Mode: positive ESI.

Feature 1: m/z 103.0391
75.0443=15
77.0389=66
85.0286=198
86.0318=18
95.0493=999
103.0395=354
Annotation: C4H7O3+; most likely C4H6O3 as [M+H]+. No structure assigned. Retention 229 s.

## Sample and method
Organism or sample type: Solanum lycopersicum
Instrument: Q Exactive
Run details: extract: methanol-water (1:1); material: Seed; method: Scherzo column, positive ESI, Q Exactive
Project: Tomato Endophyte Positive Mode
